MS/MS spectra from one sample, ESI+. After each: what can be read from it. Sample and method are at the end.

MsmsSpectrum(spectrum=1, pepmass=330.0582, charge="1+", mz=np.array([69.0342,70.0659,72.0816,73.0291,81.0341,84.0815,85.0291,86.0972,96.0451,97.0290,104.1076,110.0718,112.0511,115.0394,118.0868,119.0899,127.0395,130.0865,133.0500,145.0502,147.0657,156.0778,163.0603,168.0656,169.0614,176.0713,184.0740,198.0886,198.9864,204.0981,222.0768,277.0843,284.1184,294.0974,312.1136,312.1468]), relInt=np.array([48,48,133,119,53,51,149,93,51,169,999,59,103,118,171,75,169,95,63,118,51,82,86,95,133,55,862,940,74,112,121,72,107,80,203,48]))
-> Small ions: 127.0395 C6H7O3+, 118.0868 C5H12NO2+, 104.1076 C5H14NO+, 97.0290 C5H5O2+, 85.0291 C4H5O2+. Possible markers: 104.1076 (choline). No formula scored well. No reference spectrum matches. RT = 1.8 min

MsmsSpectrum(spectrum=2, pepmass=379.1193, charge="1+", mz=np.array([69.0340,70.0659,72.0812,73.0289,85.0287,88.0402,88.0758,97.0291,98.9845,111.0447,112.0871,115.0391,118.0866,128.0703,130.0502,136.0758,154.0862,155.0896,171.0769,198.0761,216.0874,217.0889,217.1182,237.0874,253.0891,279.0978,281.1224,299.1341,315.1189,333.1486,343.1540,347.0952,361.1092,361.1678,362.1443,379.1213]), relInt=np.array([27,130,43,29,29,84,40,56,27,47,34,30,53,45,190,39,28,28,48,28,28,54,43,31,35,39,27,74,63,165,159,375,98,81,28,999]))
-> Precursor loses CH4O to 347.0952. Small ions: 130.0502 C5H8NO3+, 118.0866 C5H12NO2+, 97.0291 C5H5O2+, 88.0402 C3H6NO2+, 70.0659 C4H8N+. Possible markers: 70.0659 (proline immonium). No formula scored well. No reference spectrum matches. RT = 1.8 min

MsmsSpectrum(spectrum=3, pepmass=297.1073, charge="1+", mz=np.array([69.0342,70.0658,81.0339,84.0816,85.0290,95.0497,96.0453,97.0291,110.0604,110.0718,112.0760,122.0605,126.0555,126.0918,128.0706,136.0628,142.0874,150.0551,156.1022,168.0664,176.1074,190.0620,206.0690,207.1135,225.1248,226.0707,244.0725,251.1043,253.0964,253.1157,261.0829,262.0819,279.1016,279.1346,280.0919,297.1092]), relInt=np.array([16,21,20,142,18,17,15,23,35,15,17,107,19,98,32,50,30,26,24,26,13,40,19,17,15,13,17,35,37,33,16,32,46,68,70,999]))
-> Precursor loses CH2O2 to 251.1043, C5H7NO3 to 168.0664. C13H17N2O6+; most likely C13H16N2O6 as [M+H]+. No structure assigned. Estimated probability 0.72. RT = 1.8 min

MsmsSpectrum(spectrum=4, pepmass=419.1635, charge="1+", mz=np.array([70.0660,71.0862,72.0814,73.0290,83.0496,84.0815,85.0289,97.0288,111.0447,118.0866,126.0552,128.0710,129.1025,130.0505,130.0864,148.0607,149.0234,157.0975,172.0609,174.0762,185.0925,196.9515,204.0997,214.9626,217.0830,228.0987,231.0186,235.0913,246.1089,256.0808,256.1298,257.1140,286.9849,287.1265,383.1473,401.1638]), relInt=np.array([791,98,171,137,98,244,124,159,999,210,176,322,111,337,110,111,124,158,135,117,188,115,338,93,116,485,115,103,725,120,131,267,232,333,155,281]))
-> Small ions: 130.0505 C5H8NO3+, 128.0710 C6H10NO2+, 111.0447 C6H7O2+, 84.0815 C5H10N+, 70.0660 C4H8N+. Possible markers: 84.0815 (lysine or pipecolate immonium), 70.0660 (proline immonium). No formula scored well. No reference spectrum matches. RT = 1.8 min

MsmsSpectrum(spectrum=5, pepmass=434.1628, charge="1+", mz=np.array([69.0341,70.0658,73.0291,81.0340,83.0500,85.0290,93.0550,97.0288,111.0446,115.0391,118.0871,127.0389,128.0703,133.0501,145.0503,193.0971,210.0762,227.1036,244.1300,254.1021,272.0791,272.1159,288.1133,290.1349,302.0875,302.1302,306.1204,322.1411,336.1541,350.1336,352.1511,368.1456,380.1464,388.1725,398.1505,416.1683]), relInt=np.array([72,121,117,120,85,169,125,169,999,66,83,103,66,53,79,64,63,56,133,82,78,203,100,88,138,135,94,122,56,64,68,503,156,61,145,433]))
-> Small ions: 111.0446 C6H7O2+, 97.0288 C5H5O2+, 93.0550 C3H9O3+, 85.0290 C4H5O2+, 70.0658 C4H8N+. No formula scored well. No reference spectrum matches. RT = 1.8 min

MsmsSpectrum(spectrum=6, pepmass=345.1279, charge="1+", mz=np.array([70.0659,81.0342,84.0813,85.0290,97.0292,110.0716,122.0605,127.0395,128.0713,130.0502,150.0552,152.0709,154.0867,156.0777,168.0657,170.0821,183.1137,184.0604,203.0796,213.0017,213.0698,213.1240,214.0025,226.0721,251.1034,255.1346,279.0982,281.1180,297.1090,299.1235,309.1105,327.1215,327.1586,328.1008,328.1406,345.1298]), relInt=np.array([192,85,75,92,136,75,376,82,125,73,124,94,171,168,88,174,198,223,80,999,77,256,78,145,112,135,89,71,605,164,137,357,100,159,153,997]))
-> Precursor loses CH2O2 to 299.1235. Ion formula C14H21N2O8+; adduct and structure open. Estimated probability 0.99. RT = 1.8 min

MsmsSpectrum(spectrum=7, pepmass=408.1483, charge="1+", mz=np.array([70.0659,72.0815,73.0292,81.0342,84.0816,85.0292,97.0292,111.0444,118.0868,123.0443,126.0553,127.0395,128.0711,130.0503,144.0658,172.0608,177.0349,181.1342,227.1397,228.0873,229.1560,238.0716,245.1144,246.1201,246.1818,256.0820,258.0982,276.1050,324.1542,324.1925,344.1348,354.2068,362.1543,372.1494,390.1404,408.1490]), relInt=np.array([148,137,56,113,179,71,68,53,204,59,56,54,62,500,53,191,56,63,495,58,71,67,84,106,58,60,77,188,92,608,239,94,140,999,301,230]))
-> Precursor loses H2O to 390.1404, CH2O2 + H2O to 344.1348. Small ions: 130.0503 C5H8NO3+, 118.0868 C5H12NO2+, 84.0816 C5H10N+, 72.0815 C4H10N+, 70.0659 C4H8N+. Possible markers: 84.0816 (lysine or pipecolate immonium). No formula scored well. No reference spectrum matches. RT = 1.8 min

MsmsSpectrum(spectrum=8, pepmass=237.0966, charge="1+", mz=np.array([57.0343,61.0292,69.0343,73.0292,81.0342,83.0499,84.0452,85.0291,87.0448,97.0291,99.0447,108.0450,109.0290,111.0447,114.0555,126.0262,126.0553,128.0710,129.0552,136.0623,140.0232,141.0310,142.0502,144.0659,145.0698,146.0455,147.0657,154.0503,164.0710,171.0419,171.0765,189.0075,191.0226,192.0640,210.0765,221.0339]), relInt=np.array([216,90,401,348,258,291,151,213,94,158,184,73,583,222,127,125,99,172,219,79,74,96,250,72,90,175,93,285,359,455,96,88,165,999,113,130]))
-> Precursor loses C6H12O6 to 57.0343. Small ions: 154.0503 C7H8NO3+, 109.0290 C6H5O2+, 83.0499 C5H7O+, 73.0292 C3H5O2+, 69.0343 C4H5O+. No formula scored well. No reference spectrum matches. RT = 1.8 min

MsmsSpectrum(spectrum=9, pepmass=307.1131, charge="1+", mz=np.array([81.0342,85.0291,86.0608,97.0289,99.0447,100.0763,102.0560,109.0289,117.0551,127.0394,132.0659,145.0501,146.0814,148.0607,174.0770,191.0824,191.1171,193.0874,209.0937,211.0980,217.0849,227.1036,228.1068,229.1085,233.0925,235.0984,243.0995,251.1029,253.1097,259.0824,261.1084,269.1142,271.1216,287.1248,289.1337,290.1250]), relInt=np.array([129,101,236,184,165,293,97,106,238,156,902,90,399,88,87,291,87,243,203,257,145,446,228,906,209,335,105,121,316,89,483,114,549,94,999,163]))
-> Precursor loses CH2O2 to 261.1084, CH2O2 + H2O to 243.0995. C11H19N2O8+; most likely C11H18N2O8 as [M+H]+. No structure assigned. RT = 1.8 min

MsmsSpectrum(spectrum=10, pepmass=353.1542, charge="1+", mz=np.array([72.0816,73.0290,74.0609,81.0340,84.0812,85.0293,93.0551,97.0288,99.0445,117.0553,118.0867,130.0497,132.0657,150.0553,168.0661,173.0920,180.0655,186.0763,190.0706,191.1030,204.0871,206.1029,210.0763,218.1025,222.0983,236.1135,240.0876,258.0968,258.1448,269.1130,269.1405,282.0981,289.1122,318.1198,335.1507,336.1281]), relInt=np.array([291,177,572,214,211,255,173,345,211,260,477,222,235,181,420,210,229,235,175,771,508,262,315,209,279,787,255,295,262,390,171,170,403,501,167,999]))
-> Precursor loses H2O + NH3 to 318.1198, C6H10O5 to 191.1030, C6H12O6 to 173.0920. Small ions: 168.0661 C8H10NO3+, 118.0867 C5H12NO2+, 97.0288 C5H5O2+, 74.0609 C3H8NO+, 72.0816 C4H10N+. No formula scored well. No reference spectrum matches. RT = 1.8 min

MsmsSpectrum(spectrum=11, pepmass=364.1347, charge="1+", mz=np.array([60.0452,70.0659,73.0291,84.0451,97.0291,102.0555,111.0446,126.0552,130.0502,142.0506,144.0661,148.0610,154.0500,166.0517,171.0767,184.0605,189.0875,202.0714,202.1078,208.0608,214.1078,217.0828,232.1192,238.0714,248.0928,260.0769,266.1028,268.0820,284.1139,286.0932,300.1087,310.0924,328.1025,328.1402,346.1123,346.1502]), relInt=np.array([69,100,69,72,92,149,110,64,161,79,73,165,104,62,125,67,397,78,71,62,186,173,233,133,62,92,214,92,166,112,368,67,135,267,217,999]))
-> Main product ions: 232.1192 C10H18NO5+, 217.0828 C8H13N2O5+, 214.1078 C10H16NO4+, 189.0875 C7H13N2O4+, 148.0610 C5H10NO4+, 130.0502 C5H8NO3+. Ion formula C13H22N3O9+; adduct and structure open. RT = 1.8 min

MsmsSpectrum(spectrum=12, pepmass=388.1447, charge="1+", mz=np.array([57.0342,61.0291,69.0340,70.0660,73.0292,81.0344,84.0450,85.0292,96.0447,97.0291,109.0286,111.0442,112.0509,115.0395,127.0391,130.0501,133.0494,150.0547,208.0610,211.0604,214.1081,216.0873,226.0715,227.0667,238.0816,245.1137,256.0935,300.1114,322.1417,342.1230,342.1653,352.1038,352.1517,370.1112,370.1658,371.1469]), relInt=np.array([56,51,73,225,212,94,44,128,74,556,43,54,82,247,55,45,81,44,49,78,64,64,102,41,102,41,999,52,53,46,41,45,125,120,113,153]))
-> Small ions: 115.0395 C5H7O3+, 97.0291 C5H5O2+, 85.0292 C4H5O2+, 73.0292 C3H5O2+, 70.0660 C4H8N+. Possible markers: 70.0660 (proline immonium). No formula scored well. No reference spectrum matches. RT = 1.8 min

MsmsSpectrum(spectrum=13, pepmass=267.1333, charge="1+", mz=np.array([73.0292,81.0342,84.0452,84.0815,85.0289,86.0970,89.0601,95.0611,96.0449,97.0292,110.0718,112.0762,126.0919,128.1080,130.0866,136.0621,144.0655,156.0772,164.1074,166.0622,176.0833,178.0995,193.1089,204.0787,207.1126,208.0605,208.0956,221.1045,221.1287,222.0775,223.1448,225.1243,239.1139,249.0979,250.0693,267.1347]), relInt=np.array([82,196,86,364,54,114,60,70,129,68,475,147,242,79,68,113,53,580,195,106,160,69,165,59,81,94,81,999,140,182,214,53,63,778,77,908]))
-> Precursor loses CO2 to 223.1448, C2H7N to 222.0775, CH2O2 to 221.1287. Small ions: 164.1074 C10H14NO+, 126.0919 C7H12NO+, 110.0718 C5H8N3+, 84.0815 C5H10N+, 81.0342 C5H5O+. Possible markers: 110.0718 (histidine immonium), 84.0815 (lysine or pipecolate immonium). No formula scored well. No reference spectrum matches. RT = 1.8 min

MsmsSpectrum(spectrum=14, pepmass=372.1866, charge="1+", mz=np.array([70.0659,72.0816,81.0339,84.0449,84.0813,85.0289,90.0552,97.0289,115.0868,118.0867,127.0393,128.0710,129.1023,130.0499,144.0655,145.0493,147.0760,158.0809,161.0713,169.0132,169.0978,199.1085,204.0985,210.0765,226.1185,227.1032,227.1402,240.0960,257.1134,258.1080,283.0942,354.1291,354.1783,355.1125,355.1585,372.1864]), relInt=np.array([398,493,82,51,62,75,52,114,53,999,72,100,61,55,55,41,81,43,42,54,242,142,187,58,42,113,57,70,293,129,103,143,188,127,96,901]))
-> Precursor loses H2O to 354.1783. Small ions: 169.0978 C8H13N2O2+, 118.0867 C5H12NO2+, 97.0289 C5H5O2+, 72.0816 C4H10N+, 70.0659 C4H8N+. Possible markers: 70.0659 (proline immonium). Formula candidates: C15H26N5O6+ (83% of fragment height). The first would be C15H25N5O6 as [M+H]+. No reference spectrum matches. RT = 1.8 min

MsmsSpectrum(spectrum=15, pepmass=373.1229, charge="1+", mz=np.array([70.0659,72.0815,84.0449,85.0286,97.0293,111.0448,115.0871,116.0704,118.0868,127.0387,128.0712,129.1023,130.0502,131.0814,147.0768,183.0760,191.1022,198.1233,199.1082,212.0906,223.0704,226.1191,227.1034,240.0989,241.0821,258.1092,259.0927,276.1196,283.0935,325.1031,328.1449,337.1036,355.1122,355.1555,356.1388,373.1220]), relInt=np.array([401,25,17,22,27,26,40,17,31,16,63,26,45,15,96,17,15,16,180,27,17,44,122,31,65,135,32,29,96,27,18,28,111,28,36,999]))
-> Precursor loses C5H8O4 to 241.0821. Small ions: 147.0768 C5H11N2O3+, 130.0502 C5H8NO3+, 128.0712 C6H10NO2+, 115.0871 C5H11N2O+, 70.0659 C4H8N+. Possible markers: 70.0659 (proline immonium). Formula candidates: C9H22N6O8P+ (87% of fragment height). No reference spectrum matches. RT = 1.8 min

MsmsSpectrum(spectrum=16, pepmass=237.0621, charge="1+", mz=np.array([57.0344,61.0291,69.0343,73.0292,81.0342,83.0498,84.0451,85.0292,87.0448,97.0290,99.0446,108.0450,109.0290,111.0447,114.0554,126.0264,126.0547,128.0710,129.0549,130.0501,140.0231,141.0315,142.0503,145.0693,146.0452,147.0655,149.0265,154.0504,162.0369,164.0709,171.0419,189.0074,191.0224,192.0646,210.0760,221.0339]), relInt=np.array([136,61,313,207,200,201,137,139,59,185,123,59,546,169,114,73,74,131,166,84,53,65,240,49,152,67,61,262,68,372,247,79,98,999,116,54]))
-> Small ions: 154.0504 C7H8NO3+, 142.0503 C6H8NO3+, 109.0290 C6H5O2+, 73.0292 C3H5O2+, 69.0343 C4H5O+. No formula scored well. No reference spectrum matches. RT = 1.8 min

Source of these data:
Source given for the study: cereal vinegar sediment (food)
Acquired on: Q Exactive HF-X
Study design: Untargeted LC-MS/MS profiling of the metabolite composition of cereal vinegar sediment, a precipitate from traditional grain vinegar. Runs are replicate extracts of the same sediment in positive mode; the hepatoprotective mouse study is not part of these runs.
Material: cereal vinegar sediment
Method: positive mode, HSS T3, Q Exactive HF-X
Extract: 80% methanol
Project: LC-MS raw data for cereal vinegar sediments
Keywords: cereal vinegar sediment, LC-MS
